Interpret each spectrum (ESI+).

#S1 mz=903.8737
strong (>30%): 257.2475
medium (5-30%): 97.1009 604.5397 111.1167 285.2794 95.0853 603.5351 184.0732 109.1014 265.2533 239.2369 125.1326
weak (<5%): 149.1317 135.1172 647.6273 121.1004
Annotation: Tentative composition C59H115O5+. RT = 74.2 min.
Peak formulas, by exact mass: 95.0853: C7H11+ | 97.1009: C7H13+ | 109.1014: C8H13+ | 111.1167: C8H15+ | 121.1004: C9H13+ | 125.1326: C9H17+ | 135.1172: C10H15+ | 149.1317: C11H17+ | 184.0732: C9H12O4+• | 239.2369: C16H31O+ | 257.2475: C16H33O2+ | 265.2533: C18H33O+ | 285.2794: C18H37O2+

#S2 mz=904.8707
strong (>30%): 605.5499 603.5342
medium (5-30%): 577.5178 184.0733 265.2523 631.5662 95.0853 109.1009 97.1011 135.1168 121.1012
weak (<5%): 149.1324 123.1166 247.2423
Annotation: Tentative composition C58H114NO5+. RT = 73.3 min.
Peak formulas, by exact mass: 95.0853: C7H11+ | 97.1011: C7H13+ | 109.1009: C8H13+ | 121.1012: C9H13+ | 123.1166: C9H15+ | 135.1168: C10H15+ | 149.1324: C11H17+ | 184.0733: C9H12O4+• | 247.2423: C18H31+ | 265.2523: C18H33O+ | 577.5178: C37H69O4+ | 605.5499: C39H73O4+

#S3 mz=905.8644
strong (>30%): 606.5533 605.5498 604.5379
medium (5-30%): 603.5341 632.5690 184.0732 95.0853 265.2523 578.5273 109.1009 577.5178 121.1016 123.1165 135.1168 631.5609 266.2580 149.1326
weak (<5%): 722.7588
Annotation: Tentative composition C57H113N2O5+. A better scan would help confirm this. RT = 73.0 min

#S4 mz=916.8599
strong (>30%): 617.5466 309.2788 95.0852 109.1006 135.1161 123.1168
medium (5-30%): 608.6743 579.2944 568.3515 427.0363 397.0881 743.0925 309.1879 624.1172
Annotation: Tentative composition C59H112NO5+. What was isolated is the M+2 isotope of that ion. RT = 72.8 min

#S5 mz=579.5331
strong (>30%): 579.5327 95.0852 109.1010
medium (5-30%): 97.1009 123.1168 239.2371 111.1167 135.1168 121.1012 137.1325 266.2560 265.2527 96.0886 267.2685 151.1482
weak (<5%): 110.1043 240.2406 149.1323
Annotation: Tentative composition C37H71O4+. RT = 73.1 min.
Peak formulas, by exact mass: 95.0852: C7H11+ | 97.1009: C7H13+ | 109.1010: C8H13+ | 111.1167: C8H15+ | 121.1012: C9H13+ | 123.1168: C9H15+ | 135.1168: C10H15+ | 137.1325: C10H17+ | 149.1323: C11H17+ | 151.1482: C11H19+ | 239.2371: C16H31O+ | 265.2527: C18H33O+ | 267.2685: C18H35O+ | 579.5327: C37H71O4+ precursor

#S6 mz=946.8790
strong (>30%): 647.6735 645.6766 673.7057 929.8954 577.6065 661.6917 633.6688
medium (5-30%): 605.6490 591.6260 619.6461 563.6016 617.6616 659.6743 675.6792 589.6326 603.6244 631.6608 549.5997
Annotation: Tentative composition C60H116NO6+. A better scan would help confirm this. RT = 72.9 min

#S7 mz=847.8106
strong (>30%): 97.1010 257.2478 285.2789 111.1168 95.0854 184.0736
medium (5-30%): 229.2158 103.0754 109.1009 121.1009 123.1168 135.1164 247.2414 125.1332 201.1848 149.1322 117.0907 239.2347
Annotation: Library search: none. No formula scored well. Low-mass fragments fit 149.1322 C11H17+, 135.1164 C10H15+, 123.1168 C9H15+, 121.1009 C9H13+, 117.0907 C6H13O2+, 111.1168 C8H15+, 109.1009 C8H13+, 103.0754 C5H11O2+, 97.1010 C7H13+, 95.0854 C7H11+. RT = 73.0 min

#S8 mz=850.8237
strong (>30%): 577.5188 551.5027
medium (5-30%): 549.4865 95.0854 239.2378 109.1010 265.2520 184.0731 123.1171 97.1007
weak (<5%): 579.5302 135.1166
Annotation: Tentative composition C54H108NO5+. A better scan would help confirm this. Some main peaks are unassigned, so the spectrum may be mixed. RT = 72.7 min

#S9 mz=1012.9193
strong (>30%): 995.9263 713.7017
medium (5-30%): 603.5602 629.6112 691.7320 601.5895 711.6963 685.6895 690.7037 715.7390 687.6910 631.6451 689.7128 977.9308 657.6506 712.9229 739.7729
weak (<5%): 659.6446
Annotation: Tentative composition C65H120NO6+. What was isolated is the M+2 isotope of that ion. RT = 73.2 min

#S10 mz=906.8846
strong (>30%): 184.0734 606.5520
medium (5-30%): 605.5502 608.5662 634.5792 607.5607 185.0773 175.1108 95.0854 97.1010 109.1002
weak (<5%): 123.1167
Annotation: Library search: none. No formula scored well. Low-mass fragments fit 97.1010 C7H13+, 95.0854 C7H11+. RT = 74.0 min

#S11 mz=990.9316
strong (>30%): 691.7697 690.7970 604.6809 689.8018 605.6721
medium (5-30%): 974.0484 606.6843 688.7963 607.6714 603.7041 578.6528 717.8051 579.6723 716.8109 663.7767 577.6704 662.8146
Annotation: Tentative composition C63H122NO6+. What was isolated is the M+2 isotope of that ion. RT = 73.7 min

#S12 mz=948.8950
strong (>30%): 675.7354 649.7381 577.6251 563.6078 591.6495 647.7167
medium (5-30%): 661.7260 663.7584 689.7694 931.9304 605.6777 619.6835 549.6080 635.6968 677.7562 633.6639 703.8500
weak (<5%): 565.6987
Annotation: Ion C60H118NO6+, likely [M+NH4]+ of C60H114O6; structure open. RT = 73.4 min

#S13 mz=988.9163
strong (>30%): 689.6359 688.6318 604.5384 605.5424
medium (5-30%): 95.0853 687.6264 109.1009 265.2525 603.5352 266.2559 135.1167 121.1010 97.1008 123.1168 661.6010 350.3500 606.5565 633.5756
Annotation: Tentative composition C63H120NO6+. What was isolated is the M+2 isotope of that ion. RT = 73.1 min

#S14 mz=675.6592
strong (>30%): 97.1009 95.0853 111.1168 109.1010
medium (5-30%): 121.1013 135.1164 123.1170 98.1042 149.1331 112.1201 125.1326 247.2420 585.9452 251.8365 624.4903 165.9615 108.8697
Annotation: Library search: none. No formula scored well. Low-mass fragments fit 135.1164 C10H15+, 125.1326 C9H17+, 123.1170 C9H15+, 121.1013 C9H13+, 111.1168 C8H15+, 109.1010 C8H13+, 97.1009 C7H13+, 95.0853 C7H11+. RT = 74.2 min

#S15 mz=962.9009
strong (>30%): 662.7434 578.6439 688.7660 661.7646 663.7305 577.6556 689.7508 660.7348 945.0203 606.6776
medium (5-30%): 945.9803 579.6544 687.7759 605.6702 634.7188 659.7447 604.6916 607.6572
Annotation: Tentative composition C61H118NO6+. What was isolated is the M+2 isotope of that ion. RT = 73.1 min

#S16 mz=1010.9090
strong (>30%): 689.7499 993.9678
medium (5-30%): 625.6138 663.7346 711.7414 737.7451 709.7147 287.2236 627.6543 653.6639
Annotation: Tentative composition C65H120NO6+. RT = 73.1 min

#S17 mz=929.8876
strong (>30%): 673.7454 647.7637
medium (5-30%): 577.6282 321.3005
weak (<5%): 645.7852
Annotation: Tentative composition C61H117O5+. A better scan would help confirm this. RT = 74.1 min

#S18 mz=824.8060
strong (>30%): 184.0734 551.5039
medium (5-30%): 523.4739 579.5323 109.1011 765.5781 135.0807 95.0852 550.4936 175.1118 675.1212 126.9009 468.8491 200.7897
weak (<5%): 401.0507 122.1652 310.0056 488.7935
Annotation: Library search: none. No formula scored well. Low-mass fragments fit 135.0807 C9H11O+, 109.1011 C8H13+, 95.0852 C7H11+. RT = 72.9 min

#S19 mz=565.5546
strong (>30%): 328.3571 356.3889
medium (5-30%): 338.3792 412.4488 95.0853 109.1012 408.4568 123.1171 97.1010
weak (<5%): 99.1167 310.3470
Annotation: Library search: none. No formula scored well. Low-mass fragments fit 123.1171 C9H15+, 109.1012 C8H13+, 97.1010 C7H13+, 95.0853 C7H11+. RT = 73.2 min

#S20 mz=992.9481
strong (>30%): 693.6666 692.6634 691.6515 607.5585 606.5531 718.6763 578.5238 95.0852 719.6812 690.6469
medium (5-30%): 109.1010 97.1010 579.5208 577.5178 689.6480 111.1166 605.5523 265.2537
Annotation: Tentative composition C63H124NO6+. What was isolated is the M+2 isotope of that ion. RT = 74.3 min

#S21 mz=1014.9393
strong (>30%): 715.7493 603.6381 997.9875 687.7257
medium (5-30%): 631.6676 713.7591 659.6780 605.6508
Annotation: Tentative composition C65H124NO6+. A better scan would help confirm this. RT = 73.6 min

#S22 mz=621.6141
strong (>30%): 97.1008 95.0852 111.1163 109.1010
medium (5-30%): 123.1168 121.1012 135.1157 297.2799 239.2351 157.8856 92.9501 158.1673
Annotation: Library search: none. No formula scored well. Low-mass fragments fit 123.1168 C9H15+, 121.1012 C9H13+, 111.1163 C8H15+, 109.1010 C8H13+, 97.1008 C7H13+, 95.0852 C7H11+. RT = 73.7 min

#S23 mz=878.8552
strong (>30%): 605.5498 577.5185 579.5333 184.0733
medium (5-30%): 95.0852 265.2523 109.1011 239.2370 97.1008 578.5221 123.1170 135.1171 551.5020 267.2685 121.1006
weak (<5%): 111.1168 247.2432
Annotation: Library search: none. No formula scored well. Low-mass fragments fit 135.1171 C10H15+, 123.1170 C9H15+, 121.1006 C9H13+, 109.1011 C8H13+, 97.1008 C7H13+, 95.0852 C7H11+. RT = 73.3 min

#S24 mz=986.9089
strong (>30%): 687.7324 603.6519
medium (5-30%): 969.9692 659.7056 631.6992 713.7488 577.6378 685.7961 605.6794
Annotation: The ion is C63H120NO6+. A better scan would help confirm this. RT = 73.0 min

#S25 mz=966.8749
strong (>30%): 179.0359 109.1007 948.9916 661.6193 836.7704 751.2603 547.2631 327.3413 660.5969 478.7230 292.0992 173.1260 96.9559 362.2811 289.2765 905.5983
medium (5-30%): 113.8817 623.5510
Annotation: Tentative composition C63H114NO5+. What was isolated is the M+2 isotope of that ion. RT = 72.7 min

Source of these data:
Species: Homo sapiens
MS platform: LTQ Orbitrap Velos
Study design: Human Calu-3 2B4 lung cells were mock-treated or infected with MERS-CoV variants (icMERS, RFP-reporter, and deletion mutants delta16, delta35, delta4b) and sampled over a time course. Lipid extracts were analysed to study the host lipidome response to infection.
Material: Calu-3 2B4 cells
Treatment: MERS-CoV delta4b mutant infection
Method: lipidomics, positive mode
Time: 12 hours
Title: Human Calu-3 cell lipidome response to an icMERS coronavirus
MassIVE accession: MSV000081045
